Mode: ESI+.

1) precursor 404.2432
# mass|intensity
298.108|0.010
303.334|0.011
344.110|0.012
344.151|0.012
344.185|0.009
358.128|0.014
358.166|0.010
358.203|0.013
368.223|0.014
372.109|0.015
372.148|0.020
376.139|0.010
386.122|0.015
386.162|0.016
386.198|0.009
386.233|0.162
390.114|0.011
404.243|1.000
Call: Likely formula C23H33NO5 ([M+H]+, ion C23H34NO5+). Confidence 0.87. RT = 6.6 min.
Assigned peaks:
404.243 C23H34NO5+ (precursor)
386.233 C23H32NO4+
368.223 C23H30NO3+
358.203 C21H28NO4+
344.185 C20H26NO4+

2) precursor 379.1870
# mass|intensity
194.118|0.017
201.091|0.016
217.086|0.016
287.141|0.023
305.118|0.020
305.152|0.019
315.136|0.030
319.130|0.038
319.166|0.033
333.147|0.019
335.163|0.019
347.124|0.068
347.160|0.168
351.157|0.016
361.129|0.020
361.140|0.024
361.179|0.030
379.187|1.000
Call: Precursor loses C2H6O to 333.147, C2H4O2 to 319.166. Formula: undetermined. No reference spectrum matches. RT = 6.6 min

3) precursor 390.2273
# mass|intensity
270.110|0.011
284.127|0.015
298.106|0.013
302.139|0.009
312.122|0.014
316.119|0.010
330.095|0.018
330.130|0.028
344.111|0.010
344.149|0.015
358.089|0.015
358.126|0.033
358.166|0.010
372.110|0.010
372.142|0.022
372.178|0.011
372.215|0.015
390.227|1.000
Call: Formula: undetermined. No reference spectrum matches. RT = 6.6 min

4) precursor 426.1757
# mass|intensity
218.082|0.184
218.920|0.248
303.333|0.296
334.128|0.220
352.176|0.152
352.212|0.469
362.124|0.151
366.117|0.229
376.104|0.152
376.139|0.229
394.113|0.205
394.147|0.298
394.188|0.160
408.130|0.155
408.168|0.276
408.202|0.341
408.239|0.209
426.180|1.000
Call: Precursor loses C2H2O3 to 352.176. Formula: undetermined. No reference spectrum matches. RT = 6.7 min

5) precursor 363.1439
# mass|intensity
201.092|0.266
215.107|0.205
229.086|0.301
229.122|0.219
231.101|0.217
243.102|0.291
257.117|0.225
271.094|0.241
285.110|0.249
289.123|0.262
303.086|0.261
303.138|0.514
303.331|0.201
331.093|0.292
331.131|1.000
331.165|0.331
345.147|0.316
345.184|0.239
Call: Likely formula C19H22O7 ([M+H]+, ion C19H23O7+). Confidence 0.91. RT = 6.7 min.
Assigned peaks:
303.086 C16H15O6+
257.117 C16H17O3+
243.102 C15H15O3+
231.101 C14H15O3+
229.122 C15H17O2+
229.086 C14H13O3+
215.107 C14H15O2+
201.092 C13H13O2+

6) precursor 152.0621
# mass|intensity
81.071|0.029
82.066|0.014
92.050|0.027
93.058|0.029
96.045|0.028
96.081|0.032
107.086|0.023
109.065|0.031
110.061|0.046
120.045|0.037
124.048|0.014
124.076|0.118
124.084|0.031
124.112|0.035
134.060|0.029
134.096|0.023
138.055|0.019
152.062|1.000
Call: Formula: undetermined. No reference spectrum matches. RT = 6.7 min

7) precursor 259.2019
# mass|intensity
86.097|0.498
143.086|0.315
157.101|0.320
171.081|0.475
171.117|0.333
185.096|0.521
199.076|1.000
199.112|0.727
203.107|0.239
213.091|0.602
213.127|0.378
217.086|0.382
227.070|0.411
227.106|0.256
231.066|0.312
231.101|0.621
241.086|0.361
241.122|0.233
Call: Best ion formula, uncertain: C13H27N2O3+. May be an in-source fragment. RT = 6.7 min

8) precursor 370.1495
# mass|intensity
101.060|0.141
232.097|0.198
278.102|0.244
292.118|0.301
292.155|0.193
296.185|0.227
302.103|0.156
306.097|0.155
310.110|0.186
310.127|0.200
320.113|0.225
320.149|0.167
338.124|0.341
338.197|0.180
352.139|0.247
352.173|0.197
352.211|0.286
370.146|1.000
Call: Likely formula C17H23NO8 ([M+H]+, ion C17H24NO8+). Confidence 0.76. RT = 6.7 min.
Assigned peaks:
370.146 C17H24NO8+ (precursor)
352.139 C17H22NO7+
338.124 C16H20NO7+
320.113 C16H18NO6+
306.097 C15H16NO6+
302.103 C16H16NO5+
292.155 C16H22NO4+
292.118 C15H18NO5+
278.102 C14H16NO5+
232.097 C13H14NO3+
101.060 C5H9O2+

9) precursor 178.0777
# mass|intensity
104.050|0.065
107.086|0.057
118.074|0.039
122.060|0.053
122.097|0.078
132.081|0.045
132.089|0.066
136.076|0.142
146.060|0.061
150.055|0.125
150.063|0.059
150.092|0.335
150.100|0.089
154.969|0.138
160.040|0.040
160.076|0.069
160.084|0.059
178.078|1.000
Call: Formula: undetermined. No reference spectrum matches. RT = 6.8 min

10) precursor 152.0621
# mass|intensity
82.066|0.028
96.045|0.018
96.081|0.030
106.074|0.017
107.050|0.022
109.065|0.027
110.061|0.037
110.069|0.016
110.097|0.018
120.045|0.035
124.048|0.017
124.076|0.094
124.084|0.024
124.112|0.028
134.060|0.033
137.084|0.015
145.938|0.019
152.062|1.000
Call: Formula: undetermined. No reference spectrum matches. RT = 6.8 min

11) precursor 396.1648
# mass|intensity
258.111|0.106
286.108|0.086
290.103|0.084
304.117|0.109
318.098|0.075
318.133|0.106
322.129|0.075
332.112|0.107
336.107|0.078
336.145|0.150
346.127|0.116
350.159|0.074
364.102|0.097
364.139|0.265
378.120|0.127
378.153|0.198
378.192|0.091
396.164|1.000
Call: Best ion formula, uncertain: C19H26NO8+. Confidence 0.57. RT = 6.8 min.
Assigned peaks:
396.164 C19H26NO8+ (precursor)
364.139 C18H22NO7+
336.145 C17H22NO6+
336.107 C16H18NO7+
322.129 C16H20NO6+
318.133 C14H22O8+•
318.098 C16H16NO6+
304.117 C16H18NO5+
290.103 C15H16NO5+
286.108 C16H16NO4+
258.111 C12H18O6+•

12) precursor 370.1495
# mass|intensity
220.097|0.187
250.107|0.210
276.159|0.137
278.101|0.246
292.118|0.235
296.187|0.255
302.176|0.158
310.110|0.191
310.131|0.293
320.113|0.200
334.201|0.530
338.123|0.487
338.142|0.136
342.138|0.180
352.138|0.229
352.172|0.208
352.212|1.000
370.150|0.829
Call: Best ion formula, uncertain: C17H24NO8+. RT = 6.8 min

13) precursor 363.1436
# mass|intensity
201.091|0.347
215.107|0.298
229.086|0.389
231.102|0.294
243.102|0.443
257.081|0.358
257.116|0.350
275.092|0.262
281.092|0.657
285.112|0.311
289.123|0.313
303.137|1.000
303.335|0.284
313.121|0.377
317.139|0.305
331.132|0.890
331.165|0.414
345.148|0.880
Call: Likely formula C19H22O7 ([M+H]+, ion C19H23O7+). RT = 6.9 min

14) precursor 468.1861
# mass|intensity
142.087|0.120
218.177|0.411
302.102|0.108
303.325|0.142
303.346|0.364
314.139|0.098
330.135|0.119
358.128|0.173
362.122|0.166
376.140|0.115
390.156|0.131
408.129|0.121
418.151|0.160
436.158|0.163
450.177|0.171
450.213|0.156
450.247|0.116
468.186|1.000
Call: Precursor loses H2O to 450.177. Low-mass fragments fit 142.087 C7H12NO2+. Formula: undetermined. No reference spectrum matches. RT = 6.9 min

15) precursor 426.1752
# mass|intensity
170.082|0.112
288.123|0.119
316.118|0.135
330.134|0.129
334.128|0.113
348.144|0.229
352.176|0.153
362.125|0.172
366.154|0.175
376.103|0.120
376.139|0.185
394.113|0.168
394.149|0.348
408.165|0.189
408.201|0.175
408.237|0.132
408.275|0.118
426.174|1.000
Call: Best ion formula, uncertain: C20H28NO9+. Confidence 0.59. RT = 6.9 min.
Assigned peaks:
426.174 C20H28NO9+ (precursor)
408.165 C20H26NO8+
394.149 C19H24NO8+
376.139 C19H22NO7+
366.154 C18H24NO7+
362.125 C18H20NO7+
352.176 C18H26NO6+
348.144 C18H22NO6+
334.128 C17H20NO6+
330.134 C18H20NO5+
316.118 C17H18NO5+
288.123 C16H18NO4+
170.082 C8H12NO3+

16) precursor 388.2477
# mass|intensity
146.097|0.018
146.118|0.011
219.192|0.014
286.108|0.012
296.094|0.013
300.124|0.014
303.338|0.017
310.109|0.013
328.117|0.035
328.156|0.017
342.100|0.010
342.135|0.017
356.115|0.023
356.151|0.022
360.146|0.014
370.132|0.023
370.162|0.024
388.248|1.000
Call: Low-mass fragments fit 146.118 C7H16NO2+, 146.097 C10H12N+. Formula: undetermined. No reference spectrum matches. RT = 7.0 min

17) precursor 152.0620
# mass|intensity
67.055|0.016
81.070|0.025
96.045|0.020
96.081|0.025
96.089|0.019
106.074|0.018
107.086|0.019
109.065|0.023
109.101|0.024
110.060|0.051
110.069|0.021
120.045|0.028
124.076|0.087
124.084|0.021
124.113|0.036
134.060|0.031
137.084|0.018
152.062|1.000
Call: Formula: undetermined. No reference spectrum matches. RT = 7.0 min

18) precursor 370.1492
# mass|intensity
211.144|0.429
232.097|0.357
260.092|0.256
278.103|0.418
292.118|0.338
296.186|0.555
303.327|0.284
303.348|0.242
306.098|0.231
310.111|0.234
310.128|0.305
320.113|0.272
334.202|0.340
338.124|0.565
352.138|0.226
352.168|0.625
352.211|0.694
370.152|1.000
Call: Best ion formula, uncertain: C17H24NO8+. The call may need more than this one scan. Confidence 0.52. RT = 7.0 min.
Assigned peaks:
370.152 C17H24NO8+ (precursor)
338.124 C16H20NO7+
320.113 C16H18NO6+
310.128 C15H20NO6+
306.098 C15H16NO6+
292.118 C15H18NO5+
278.103 C14H16NO5+
260.092 C14H14NO4+
232.097 C13H14NO3+

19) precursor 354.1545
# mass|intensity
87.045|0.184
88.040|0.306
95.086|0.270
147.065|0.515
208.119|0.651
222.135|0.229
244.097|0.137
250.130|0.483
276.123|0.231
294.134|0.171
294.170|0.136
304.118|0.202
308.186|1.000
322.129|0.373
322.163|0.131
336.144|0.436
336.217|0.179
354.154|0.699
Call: Best ion formula, uncertain: C17H24NO7+. Confidence 0.64. RT = 7.0 min.
Assigned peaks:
354.154 C17H24NO7+ (precursor)
336.144 C17H22NO6+
322.129 C16H20NO6+
304.118 C16H18NO5+
294.134 C15H20NO5+
276.123 C15H18NO4+
244.097 C14H14NO3+
147.065 C6H11O4+
95.086 C7H11+
88.040 C3H6NO2+
87.045 C4H7O2+

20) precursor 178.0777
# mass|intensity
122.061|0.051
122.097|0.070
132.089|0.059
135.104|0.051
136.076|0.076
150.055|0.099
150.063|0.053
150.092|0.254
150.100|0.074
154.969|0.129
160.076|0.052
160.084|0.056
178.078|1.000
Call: Formula: undetermined. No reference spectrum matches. RT = 7.0 min

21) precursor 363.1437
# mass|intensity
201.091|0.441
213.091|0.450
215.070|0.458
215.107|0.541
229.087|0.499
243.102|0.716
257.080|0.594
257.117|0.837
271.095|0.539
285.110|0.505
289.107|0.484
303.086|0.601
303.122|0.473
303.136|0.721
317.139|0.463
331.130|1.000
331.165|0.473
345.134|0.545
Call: Likely formula C19H22O7 ([M+H]+, ion C19H23O7+). Confidence 0.89. RT = 7.1 min.
Assigned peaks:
345.134 C19H21O6+
317.139 C18H21O5+
303.086 C16H15O6+
289.107 C16H17O5+
257.080 C15H13O4+
243.102 C15H15O3+
229.087 C14H13O3+
215.107 C14H15O2+
215.070 C13H11O3+
213.091 C14H13O2+
201.091 C13H13O2+

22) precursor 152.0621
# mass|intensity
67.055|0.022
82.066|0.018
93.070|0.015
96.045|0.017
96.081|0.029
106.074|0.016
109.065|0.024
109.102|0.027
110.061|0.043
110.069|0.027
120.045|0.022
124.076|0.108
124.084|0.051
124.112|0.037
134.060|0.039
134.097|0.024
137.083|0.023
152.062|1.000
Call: Formula: undetermined. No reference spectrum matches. RT = 7.1 min

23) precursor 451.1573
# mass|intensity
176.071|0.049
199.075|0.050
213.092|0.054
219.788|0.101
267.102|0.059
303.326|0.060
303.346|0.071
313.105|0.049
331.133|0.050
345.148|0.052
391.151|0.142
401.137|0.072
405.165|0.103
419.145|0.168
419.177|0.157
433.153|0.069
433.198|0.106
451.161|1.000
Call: Best ion formula, uncertain: C20H28NaO10+. This scan alone may not settle the call. RT = 7.1 min

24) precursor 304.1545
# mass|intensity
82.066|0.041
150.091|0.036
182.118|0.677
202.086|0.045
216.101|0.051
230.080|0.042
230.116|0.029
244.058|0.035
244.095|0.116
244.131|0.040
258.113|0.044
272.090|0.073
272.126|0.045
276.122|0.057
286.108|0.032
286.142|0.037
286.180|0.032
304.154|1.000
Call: Best ion formula, uncertain: C17H22NO4+. This ion alone may not settle the call. Confidence 0.60. RT = 7.2 min.
Assigned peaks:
304.154 C17H22NO4+ (precursor)
258.113 C15H16NO3+
202.086 C12H12NO2+
182.118 C10H16NO2+
150.091 C9H12NO+
82.066 C5H8N+

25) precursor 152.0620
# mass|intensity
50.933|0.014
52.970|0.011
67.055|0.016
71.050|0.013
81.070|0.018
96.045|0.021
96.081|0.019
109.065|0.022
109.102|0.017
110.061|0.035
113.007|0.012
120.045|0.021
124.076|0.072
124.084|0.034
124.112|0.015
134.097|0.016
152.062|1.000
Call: Formula: undetermined. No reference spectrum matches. RT = 7.2 min

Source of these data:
Listed for the study as a whole: Synechococcus, environmental samples
Acquired on: Orbitrap QExactive HF
Preparation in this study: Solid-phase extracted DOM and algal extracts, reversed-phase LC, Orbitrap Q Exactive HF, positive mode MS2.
Study design: Interlaboratory comparison of LC-MS/MS analysis of marine dissolved organic matter and algal extracts. Samples include algal extract, a marine DOM mixture, and their mixtures at different ratios, with blanks and QC.
Material: mixture of algal extract and marine DOM
Data set: DOM Interlab-LCMS 2021 - lab15
